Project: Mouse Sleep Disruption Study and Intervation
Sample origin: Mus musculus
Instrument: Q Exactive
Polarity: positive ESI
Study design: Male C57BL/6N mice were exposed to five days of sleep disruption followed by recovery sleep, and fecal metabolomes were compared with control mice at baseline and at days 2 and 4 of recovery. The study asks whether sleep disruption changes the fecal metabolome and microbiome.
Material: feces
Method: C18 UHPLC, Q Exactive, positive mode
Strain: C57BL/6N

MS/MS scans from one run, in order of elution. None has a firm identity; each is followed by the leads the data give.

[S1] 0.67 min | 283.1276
1. 249.0866 [100]
2. 283.1276 [70] "C11H20N2NaO5+ (precursor)"
3. 84.0808 [51] "C5H10N+"
4. 203.0813 [38]
5. 267.0970 [27]
6. 72.0810 [22] "C4H10N+"
7. 101.0596 [20] "C5H9O2+"
8. 130.0862 [19]
9. 70.0654 [18] "C4H8N+"
10. 134.0962 [17] "C9H12N+"
Call: Ion C11H20N2NaO5+, likely [M+Na]+ of C11H20N2O5; structure open. Likely class: Carboxylic acids and derivatives. This scan alone may not settle the call.

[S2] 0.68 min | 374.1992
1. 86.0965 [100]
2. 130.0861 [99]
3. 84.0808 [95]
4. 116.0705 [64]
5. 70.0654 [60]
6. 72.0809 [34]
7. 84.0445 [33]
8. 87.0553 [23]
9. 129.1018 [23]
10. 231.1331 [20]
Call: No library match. No formula scored well. By mass alone: 116.0705 C5H10NO2+, 87.0553 C3H7N2O+, 86.0965 C5H12N+, 84.0808 C5H10N+, 84.0445 C4H6NO+, 72.0809 C4H10N+, 70.0654 C4H8N+. Possible markers: 86.0965 (leucine or isoleucine immonium), 84.0808 (lysine or pipecolate immonium), 84.0445 (glutamate or glutamine fragment).

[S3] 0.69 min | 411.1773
1. 84.0808 [100] "C5H10N+"
2. 70.0654 [58] "C4H8N+"
3. 250.1066 [46] "C13H16NO4+"
4. 116.0706 [45] "C5H10NO2+"
5. 375.1568 [33] "C19H23N2O6+ loss of 2 H2O"
6. 136.0757 [33] "C8H10NO+"
7. 130.0862 [33]
8. 357.1442 [32] "C19H21N2O5+ loss of 3 H2O"
9. 72.0810 [28] "C4H10N+"
10. 86.0966 [24] "C5H12N+"
Call: Ion C19H27N2O8+, likely [M+H]+ of C19H26N2O8; structure open.
Candidates for C19H26N2O8 [M+H]+, with the chance of each: O=C(O)C1CCCN1C(=O)C(Cc1ccc(O)cc1)NCC1(O)OCC(O)C1O (in silico): 0.17; something else: 0.83

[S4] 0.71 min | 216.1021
1. 121.0647 [100] "C8H9O+ loss of C5H5NO"
2. 198.1122 [30]
3. 96.0443 [29] "C5H6NO+"
4. 216.1021 [19] "C13H14NO2+ (precursor)"
5. 138.0912 [12]
6. 116.0704 [10] "C5H10NO2+"
7. 169.0607 [9]
8. 122.0679 [9]
9. 72.0810 [9]
10. 84.0808 [7] "C5H10N+"
Call: Best ion formula, uncertain: C13H14NO2+.

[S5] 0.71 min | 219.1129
1. 219.1128 [100] "C12H15N2O2+ (precursor)"
2. 119.0603 [46] "C7H7N2+"
3. 90.0549 [44] "C3H8NO2+"
4. 202.1070 [16]
5. 172.9423 [14]
6. 84.0808 [13] "C5H10N+"
7. 184.0966 [12]
8. 172.1330 [11]
9. 132.1017 [10]
10. 60.0448 [10] "C2H6NO+"
Call: Best ion formula, uncertain: C12H15N2O2+. Another ion of the same compound would help confirm this.

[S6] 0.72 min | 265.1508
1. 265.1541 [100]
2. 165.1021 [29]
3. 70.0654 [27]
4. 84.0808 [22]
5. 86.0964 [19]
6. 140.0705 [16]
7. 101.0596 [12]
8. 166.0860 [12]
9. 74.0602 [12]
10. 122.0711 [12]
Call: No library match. No formula scored well. By mass alone: 86.0964 C5H12N+, 84.0808 C5H10N+, 74.0602 C3H8NO+, 70.0654 C4H8N+. Possible markers: 86.0964 (leucine or isoleucine immonium), 84.0808 (lysine or pipecolate immonium), 70.0654 (proline immonium).

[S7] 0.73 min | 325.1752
1. 325.1754 [100] "C16H25N2O5+ (precursor)"
2. 84.0808 [44] "C5H10N+"
3. 122.0711 [39]
4. 70.0654 [34] "C4H8N+"
5. 213.1231 [17] "C10H17N2O3+"
6. 116.0705 [16] "C5H10NO2+"
7. 86.0964 [14] "C5H12N+"
8. 130.0862 [14]
9. 72.0811 [12] "C4H10N+"
10. 96.0445 [10] "C5H6NO+"
Call: Best ion formula, uncertain: C16H25N2O5+. Another ion of the same compound would help confirm this.

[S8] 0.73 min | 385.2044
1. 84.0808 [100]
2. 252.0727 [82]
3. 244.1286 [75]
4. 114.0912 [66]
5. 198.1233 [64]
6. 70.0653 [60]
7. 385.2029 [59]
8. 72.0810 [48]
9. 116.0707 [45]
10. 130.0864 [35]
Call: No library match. No formula scored well. By mass alone: 116.0707 C5H10NO2+, 84.0808 C5H10N+, 72.0810 C4H10N+, 70.0653 C4H8N+. Possible markers: 84.0808 (lysine or pipecolate immonium), 70.0653 (proline immonium).

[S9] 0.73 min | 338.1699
1. 84.0808 [100] "C5H10N+"
2. 120.0806 [81]
3. 177.1022 [64] "C10H13N2O+"
4. 338.1702 [61] "C16H24N3O5+ (precursor)"
5. 70.0654 [54] "C4H8N+"
6. 86.0964 [47] "C5H12N+"
7. 130.0860 [39]
8. 72.0810 [31] "C4H10N+"
9. 116.0704 [22] "C5H10NO2+"
10. 129.1021 [17] "C6H13N2O+"
Call: Ion C16H24N3O5+, likely [M+H]+ of C16H23N3O5; structure open.

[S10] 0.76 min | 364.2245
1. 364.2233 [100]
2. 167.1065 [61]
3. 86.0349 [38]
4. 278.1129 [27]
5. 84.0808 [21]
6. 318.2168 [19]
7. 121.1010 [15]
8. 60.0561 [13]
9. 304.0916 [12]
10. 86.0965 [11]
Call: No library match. Ranked ion formulas (unconfirmed): C19H30N3O4+ 0.20. By mass alone: 121.1010 C9H13+, 86.0965 C5H12N+, 84.0808 C5H10N+. Possible markers: 86.0965 (leucine or isoleucine immonium), 84.0808 (lysine or pipecolate immonium).

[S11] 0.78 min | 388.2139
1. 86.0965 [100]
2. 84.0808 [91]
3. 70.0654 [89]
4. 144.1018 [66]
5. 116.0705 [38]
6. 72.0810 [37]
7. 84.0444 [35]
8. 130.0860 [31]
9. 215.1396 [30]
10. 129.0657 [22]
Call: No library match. No formula scored well. By mass alone: 116.0705 C5H10NO2+, 86.0965 C5H12N+, 84.0808 C5H10N+, 84.0444 C4H6NO+, 72.0810 C4H10N+, 70.0654 C4H8N+. Possible markers: 86.0965 (leucine or isoleucine immonium), 84.0808 (lysine or pipecolate immonium), 84.0444 (glutamate or glutamine fragment).

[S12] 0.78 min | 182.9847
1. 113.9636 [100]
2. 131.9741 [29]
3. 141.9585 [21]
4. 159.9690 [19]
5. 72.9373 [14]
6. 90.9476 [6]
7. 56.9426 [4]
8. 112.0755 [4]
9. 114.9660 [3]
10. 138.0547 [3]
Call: Reads as inorganic or metal-containing ion.

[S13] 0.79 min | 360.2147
1. 86.0965 [100] "C5H12N+"
2. 185.1647 [79] "C10H21N2O+"
3. 72.0810 [72] "C4H10N+"
4. 213.1595 [33] "C11H21N2O2+"
5. 148.0603 [24] "C5H10NO4+"
6. 84.0808 [22] "C5H10N+"
7. 70.0654 [15] "C4H8N+"
8. 261.1440 [14] "C11H21N2O5+ loss of C5H9NO"
9. 129.1023 [9] "C6H13N2O+"
10. 116.0705 [9] "C5H10NO2+"
Call: [M+H]+ of C16H29N3O6; a weak lead is Leu-Val-Glu, CC(C)CC(N)C(=O)NC(C(=O)NC(CCC(=O)O)C(=O)O)C(C)C or something close to it.
Candidates for C16H29N3O6 [M+H]+, with the chance of each: Leu-Val-Glu, CC(C)CC(N)C(=O)NC(C(=O)NC(CCC(=O)O)C(=O)O)C(C)C: 0.08; Val-Leu-Glu, CC(C)CC(NC(=O)C(N)C(C)C)C(=O)NC(CCC(=O)O)C(=O)O: 0.06; something else: 0.86

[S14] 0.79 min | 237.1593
1. 237.1595 [100] "C13H21N2O2+ (precursor)"
2. 178.0722 [64]
3. 137.1072 [63] "C8H13N2+"
4. 101.0596 [61] "C5H9O2+"
5. 138.0548 [42] "C7H8NO2+ loss of C6H13N"
6. 55.0547 [29] "C4H7+"
7. 175.1227 [21] "C11H15N2+ loss of C2H6O2"
8. 148.1119 [19] "C10H14N+ loss of C3H7NO2"
9. 84.0808 [18] "C5H10N+"
10. 83.0493 [14] "C5H7O+"
Call: Ion C13H21N2O2+, likely [M+H]+ of C13H20N2O2; structure open. This scan alone may not settle the call.
Candidates for C13H20N2O2 [M+H]+, with the chance of each: N-(4-aminobutyl)-3-(4-hydroxyphenyl)propanimidic acid, NCCCCNC(=O)CCc1ccc(O)cc1: 0.18; N-(4-aminobutyl)-3-(2-hydroxyphenyl)propanamide, NCCCCNC(=O)CCc1ccccc1O: 0.10; something else: 0.72

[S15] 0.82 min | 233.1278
1. 233.1282 [100] "C13H17N2O2+ (precursor)"
2. 86.0965 [66] "C5H12N+"
3. 133.0759 [45] "C8H9N2+"
4. 87.0997 [37]
5. 84.0808 [30] "C5H10N+"
6. 101.0597 [15] "C5H9O2+"
7. 74.0601 [11] "C3H8NO+"
8. 55.0547 [10] "C4H7+"
9. 72.0810 [9] "C4H10N+"
10. 70.0653 [9] "C4H8N+"
Call: Ion C13H17N2O2+, likely [M+H]+ of C13H16N2O2; structure open.

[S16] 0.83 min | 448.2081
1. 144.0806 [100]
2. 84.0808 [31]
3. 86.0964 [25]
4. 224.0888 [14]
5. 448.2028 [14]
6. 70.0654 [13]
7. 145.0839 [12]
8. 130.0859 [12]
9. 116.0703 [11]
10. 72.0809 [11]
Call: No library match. Ranked ion formulas (unconfirmed): C22H30N3O7+ 0.11. By mass alone: 144.0806 C10H10N+, 116.0703 C5H10NO2+, 86.0964 C5H12N+, 84.0808 C5H10N+, 72.0809 C4H10N+, 70.0654 C4H8N+. Possible markers: 86.0964 (leucine or isoleucine immonium), 84.0808 (lysine or pipecolate immonium).

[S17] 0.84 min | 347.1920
1. 84.0808 [100] "C5H10N+"
2. 86.0964 [87] "C5H12N+"
3. 74.0602 [50] "C3H8NO+"
4. 70.0653 [50] "C4H8N+"
5. 116.0703 [47] "C5H10NO2+"
6. 72.0810 [46] "C4H10N+"
7. 130.0863 [42]
8. 186.1124 [42] "C9H16NO3+"
9. 216.0978 [30] "C8H14N3O4+"
10. 110.0710 [27] "C5H8N3+"
Call: Ion C14H27N4O6+, likely [M+H]+ of C14H26N4O6; structure open.

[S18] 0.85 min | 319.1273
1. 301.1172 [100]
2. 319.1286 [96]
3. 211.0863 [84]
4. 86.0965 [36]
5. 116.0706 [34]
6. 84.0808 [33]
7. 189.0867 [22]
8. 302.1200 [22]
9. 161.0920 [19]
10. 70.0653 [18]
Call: Reads as metal adduct ion.

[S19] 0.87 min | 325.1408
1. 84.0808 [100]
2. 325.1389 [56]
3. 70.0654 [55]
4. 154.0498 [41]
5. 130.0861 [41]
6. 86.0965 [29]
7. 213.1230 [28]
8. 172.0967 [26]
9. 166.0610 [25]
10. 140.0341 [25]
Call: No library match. No formula scored well. By mass alone: 140.0341 C6H6NO3+, 86.0965 C5H12N+, 84.0808 C5H10N+, 70.0654 C4H8N+. Possible markers: 86.0965 (leucine or isoleucine immonium), 84.0808 (lysine or pipecolate immonium), 70.0654 (proline immonium).

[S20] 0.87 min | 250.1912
1. 70.0654 [100] "C4H8N+"
2. 112.0756 [73] "C6H10NO+"
3. 120.0807 [55]
4. 84.0808 [43] "C5H10N+"
5. 250.1905 [41] "C14H24N3O+ (precursor)"
6. 86.0965 [28] "C5H12N+"
7. 152.0706 [20]
8. 116.0705 [18]
9. 231.1120 [17]
10. 72.0810 [17] "C4H10N+"
Call: Best ion formula, uncertain: C14H24N3O+.

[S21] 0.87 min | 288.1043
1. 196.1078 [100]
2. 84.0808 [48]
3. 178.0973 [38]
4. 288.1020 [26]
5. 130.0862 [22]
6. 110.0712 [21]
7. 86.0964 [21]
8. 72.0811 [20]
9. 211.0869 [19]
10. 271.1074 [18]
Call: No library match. Ranked ion formulas (unconfirmed): C10H19NNaO7+ 0.11. By mass alone: 86.0964 C5H12N+, 84.0808 C5H10N+, 72.0811 C4H10N+. Possible markers: 86.0964 (leucine or isoleucine immonium), 84.0808 (lysine or pipecolate immonium).

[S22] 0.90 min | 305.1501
1. 305.1479 [100] "C16H21N2O4+ (precursor)"
2. 159.1127 [84] "C7H15N2O2+"
3. 187.0862 [57] "C11H11N2O+"
4. 84.0808 [54] "C5H10N+"
5. 86.0964 [41] "C5H12N+"
6. 101.0595 [38] "C5H9O2+"
7. 245.1280 [37] "C14H17N2O2+ loss of C2H4O2"
8. 70.0653 [34] "C4H8N+"
9. 72.0810 [34] "C4H10N+"
10. 187.1071 [24] "C8H15N2O3+"
Call: Best ion formula, uncertain: C16H21N2O4+. This scan alone may not settle the call.

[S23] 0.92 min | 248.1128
1. 248.1138 [100] "C11H14N5O2+ (precursor)"
2. 70.0654 [31] "C4H8N+"
3. 86.0964 [21]
4. 112.0867 [19] "C5H10N3+"
5. 84.0808 [14] "C5H10N+"
6. 230.1034 [13] "C11H12N5O+ loss of H2O"
7. 231.1124 [7] "C11H13N5O+•"
8. 201.1231 [6]
9. 116.0706 [6] "C5H10NO2+"
10. 201.1017 [5] "C10H11N5+•"
Call: Best ion formula, uncertain: C11H14N5O2+. This scan alone may not settle the call.

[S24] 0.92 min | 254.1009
1. 140.0340 [100] "C6H6NO3+"
2. 254.1011 [50] "C12H16NO5+ (precursor)"
3. 160.0755 [49] "C10H10NO+ loss of C2H6O4"
4. 84.0808 [46] "C5H10N+"
5. 134.0962 [40] "C9H12N+"
6. 120.0807 [27]
7. 166.0861 [20] "C9H12NO2+ loss of C3H4O3"
8. 209.1279 [20]
9. 192.1015 [15] "C11H14NO2+ loss of CH2O3"
10. 70.0653 [13] "C4H8N+"
Call: Best ion formula, uncertain: C12H16NO5+.

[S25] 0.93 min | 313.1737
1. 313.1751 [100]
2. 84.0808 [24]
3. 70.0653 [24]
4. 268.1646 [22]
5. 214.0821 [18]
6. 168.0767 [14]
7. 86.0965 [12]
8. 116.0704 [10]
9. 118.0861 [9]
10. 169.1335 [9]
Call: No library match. Ranked ion formulas (unconfirmed): C15H25N2O5+ 0.11. By mass alone: 118.0861 C5H12NO2+, 116.0704 C5H10NO2+, 86.0965 C5H12N+, 84.0808 C5H10N+, 70.0653 C4H8N+. Possible markers: 86.0965 (leucine or isoleucine immonium), 84.0808 (lysine or pipecolate immonium), 70.0653 (proline immonium).

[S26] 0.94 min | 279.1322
1. 279.1332 [100] "C14H19N2O4+ (precursor)"
2. 84.0808 [44] "C5H10N+"
3. 120.0807 [43]
4. 177.1022 [36] "C10H13N2O+"
5. 86.0964 [32] "C5H12N+"
6. 70.0654 [29] "C4H8N+"
7. 179.0816 [25] "C9H11N2O2+"
8. 204.0435 [23]
9. 116.0706 [22] "C5H10NO2+"
10. 72.0809 [21] "C4H10N+"
Call: Best ion formula, uncertain: C14H19N2O4+.

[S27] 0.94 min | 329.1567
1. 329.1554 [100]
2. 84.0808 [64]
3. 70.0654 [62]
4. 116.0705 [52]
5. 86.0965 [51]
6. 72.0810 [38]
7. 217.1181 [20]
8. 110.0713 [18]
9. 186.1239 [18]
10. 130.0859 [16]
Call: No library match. No formula scored well. By mass alone: 116.0705 C5H10NO2+, 86.0965 C5H12N+, 84.0808 C5H10N+, 72.0810 C4H10N+, 70.0654 C4H8N+. Possible markers: 86.0965 (leucine or isoleucine immonium), 84.0808 (lysine or pipecolate immonium), 70.0654 (proline immonium).

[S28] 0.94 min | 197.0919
1. 134.0963 [100]
2. 84.0808 [84] "C5H10N+"
3. 136.0756 [84] "C8H10NO+ loss of CH3NO2"
4. 179.0816 [66] "C9H11N2O2+ loss of H2O"
5. 180.1133 [65]
6. 197.0921 [50] "C9H13N2O3+ (precursor)"
7. 70.0654 [41] "C4H8N+"
8. 174.9847 [35]
9. 120.0809 [25]
10. 161.0712 [22] "C9H9N2O+ loss of 2 H2O"
Call: Ion C9H13N2O3+, likely [M+H]+ of C9H12N2O3; structure open.

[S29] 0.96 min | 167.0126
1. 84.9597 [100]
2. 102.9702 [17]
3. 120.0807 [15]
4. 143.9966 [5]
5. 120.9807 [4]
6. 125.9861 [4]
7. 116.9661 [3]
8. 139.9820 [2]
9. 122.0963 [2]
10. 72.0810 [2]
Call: Probably not a sample metabolite as such: calcium adduct ion, CaC5H7N2O2+.

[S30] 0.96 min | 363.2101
1. 156.0767 [100]
2. 309.1803 [77] "C16H25N2O4+ loss of 3 H2O"
3. 86.0965 [57] "C5H12N+"
4. 84.0809 [53] "C5H10N+"
5. 110.0712 [48]
6. 70.0654 [43] "C4H8N+"
7. 263.1021 [34]
8. 200.1275 [34] "C10H18NO3+"
9. 72.0810 [30] "C4H10N+"
10. 164.1072 [28] "C10H14NO+"
Call: Best ion formula, uncertain: C16H31N2O7+. This scan alone may not settle the call.

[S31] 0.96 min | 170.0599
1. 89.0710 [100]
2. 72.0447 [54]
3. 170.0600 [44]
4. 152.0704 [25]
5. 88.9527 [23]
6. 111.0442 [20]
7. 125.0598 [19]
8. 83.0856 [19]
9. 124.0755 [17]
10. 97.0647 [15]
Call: Best ion formula, uncertain: C11H8NO+. May be an in-source fragment. Some main peaks are unassigned, so the spectrum may be mixed.

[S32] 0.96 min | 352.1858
1. 84.0808 [100] "C5H10N+"
2. 120.0807 [98]
3. 177.1021 [62] "C10H13N2O+"
4. 86.0964 [47] "C5H12N+"
5. 118.0863 [42] "C5H12NO2+"
6. 72.0811 [42] "C4H10N+"
7. 70.0654 [38] "C4H8N+"
8. 148.0602 [35] "C5H10NO4+"
9. 116.0705 [30] "C5H10NO2+"
10. 205.0973 [26] "C11H13N2O2+"
Call: Best ion formula, uncertain: C17H26N3O5+.

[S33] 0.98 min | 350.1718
1. 84.0808 [100] "C5H10N+"
2. 70.0654 [79] "C4H8N+"
3. 116.0705 [67] "C5H10NO2+"
4. 86.0965 [65] "C5H12N+"
5. 350.1711 [60] "C17H24N3O5+ (precursor)"
6. 173.1284 [58] "C8H17N2O2+"
7. 72.0810 [38] "C4H10N+"
8. 130.0863 [29]
9. 129.1021 [28] "C6H13N2O+"
10. 84.0443 [27] "C4H6NO+"
Call: Best ion formula, uncertain: C17H24N3O5+.

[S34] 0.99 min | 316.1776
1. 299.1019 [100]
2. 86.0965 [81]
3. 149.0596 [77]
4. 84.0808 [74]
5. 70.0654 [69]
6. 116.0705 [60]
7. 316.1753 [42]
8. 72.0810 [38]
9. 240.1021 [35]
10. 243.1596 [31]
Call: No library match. No formula scored well. By mass alone: 116.0705 C5H10NO2+, 86.0965 C5H12N+, 84.0808 C5H10N+, 72.0810 C4H10N+, 70.0654 C4H8N+. Possible markers: 86.0965 (leucine or isoleucine immonium), 84.0808 (lysine or pipecolate immonium), 70.0654 (proline immonium).
